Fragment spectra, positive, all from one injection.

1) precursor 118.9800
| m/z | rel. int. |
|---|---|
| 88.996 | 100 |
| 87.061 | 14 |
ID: Reads as inorganic or metal-containing ion. This scan alone may not settle the call. Estimated probability 0.78. Eluted at 590 s.

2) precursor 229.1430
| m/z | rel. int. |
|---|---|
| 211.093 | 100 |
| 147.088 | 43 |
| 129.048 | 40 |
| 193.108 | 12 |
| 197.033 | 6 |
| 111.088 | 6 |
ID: Tentative composition C12H21O4+. This scan alone may not settle the call. Much of the strong signal is not assigned to this ion. Eluted at 590 s.

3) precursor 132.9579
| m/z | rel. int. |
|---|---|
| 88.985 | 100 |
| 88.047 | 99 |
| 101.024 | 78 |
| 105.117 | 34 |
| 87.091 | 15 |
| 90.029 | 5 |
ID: Reads as inorganic or metal-containing ion. This scan alone may not settle the call. Estimated probability 0.71. Eluted at 590 s.

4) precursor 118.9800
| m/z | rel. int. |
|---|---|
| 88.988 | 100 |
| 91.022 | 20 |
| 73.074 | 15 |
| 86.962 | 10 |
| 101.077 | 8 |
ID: Reads as inorganic or metal-containing ion. This scan alone may not settle the call. Estimated probability 0.78. Eluted at 591 s.

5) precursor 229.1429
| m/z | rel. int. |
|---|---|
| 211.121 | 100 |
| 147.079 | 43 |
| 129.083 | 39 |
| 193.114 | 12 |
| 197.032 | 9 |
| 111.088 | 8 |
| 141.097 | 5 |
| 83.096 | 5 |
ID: Tentative composition C12H21O4+. This scan alone may not settle the call. Much of the strong signal is not assigned to this ion. Eluted at 591 s.

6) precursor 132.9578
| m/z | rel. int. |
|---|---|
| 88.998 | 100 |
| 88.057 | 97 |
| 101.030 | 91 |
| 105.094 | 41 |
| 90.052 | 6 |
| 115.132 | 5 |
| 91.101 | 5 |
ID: Reads as inorganic or metal-containing ion. This scan alone may not settle the call. Estimated probability 0.67. Eluted at 591 s.

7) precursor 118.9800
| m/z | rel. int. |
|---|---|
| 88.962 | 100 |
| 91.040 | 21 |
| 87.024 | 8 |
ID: Reads as inorganic or metal-containing ion. This scan alone may not settle the call. Estimated probability 0.78. Eluted at 592 s.

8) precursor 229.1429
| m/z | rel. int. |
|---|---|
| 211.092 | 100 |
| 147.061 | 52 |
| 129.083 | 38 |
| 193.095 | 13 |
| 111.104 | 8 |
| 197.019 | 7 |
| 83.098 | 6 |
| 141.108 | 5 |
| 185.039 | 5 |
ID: Tentative composition C12H21O4+. This scan alone may not settle the call. Much of the strong signal is not assigned to this ion. Eluted at 592 s.

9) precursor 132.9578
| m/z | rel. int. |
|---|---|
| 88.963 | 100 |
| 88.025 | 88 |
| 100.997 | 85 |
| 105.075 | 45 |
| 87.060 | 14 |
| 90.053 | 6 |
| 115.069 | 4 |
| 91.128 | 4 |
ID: Reads as inorganic or metal-containing ion. This scan alone may not settle the call. Estimated probability 0.73. Eluted at 592 s.

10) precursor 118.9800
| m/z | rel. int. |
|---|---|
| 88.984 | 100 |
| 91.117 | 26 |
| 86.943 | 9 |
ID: Reads as inorganic or metal-containing ion. This scan alone may not settle the call. Estimated probability 0.78. Eluted at 593 s.

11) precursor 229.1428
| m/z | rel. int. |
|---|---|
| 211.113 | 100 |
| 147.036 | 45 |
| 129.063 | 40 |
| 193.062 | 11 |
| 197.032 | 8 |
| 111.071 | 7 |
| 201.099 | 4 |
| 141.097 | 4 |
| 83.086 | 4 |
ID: Tentative composition C12H21O4+. This scan alone may not settle the call. Much of the strong signal is not assigned to this ion. Eluted at 593 s.

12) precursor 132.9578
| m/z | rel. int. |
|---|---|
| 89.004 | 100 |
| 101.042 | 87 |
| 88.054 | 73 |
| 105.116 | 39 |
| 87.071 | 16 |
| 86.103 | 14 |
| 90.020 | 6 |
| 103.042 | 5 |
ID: Reads as inorganic or metal-containing ion. This scan alone may not settle the call. Estimated probability 0.65. Eluted at 593 s.

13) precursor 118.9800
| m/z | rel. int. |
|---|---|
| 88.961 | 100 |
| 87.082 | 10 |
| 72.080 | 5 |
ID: Reads as inorganic or metal-containing ion. This scan alone may not settle the call. Estimated probability 0.78. Eluted at 594 s.

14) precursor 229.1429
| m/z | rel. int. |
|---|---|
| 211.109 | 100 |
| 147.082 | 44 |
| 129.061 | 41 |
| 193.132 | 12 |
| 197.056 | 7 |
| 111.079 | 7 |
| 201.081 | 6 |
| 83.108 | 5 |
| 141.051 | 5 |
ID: Tentative composition C12H21O4+. This scan alone may not settle the call. Much of the strong signal is not assigned to this ion. Eluted at 594 s.

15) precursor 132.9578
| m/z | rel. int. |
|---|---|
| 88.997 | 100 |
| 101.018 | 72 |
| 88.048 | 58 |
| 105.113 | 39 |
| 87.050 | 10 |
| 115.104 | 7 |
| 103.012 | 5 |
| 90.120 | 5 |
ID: Reads as inorganic or metal-containing ion. This scan alone may not settle the call. Estimated probability 0.65. Eluted at 594 s.

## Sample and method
Organism: Homo sapiens
Instrument: LTQ Orbitrap Velos (Thermo Scientific)
Material: maternal plasma
Project: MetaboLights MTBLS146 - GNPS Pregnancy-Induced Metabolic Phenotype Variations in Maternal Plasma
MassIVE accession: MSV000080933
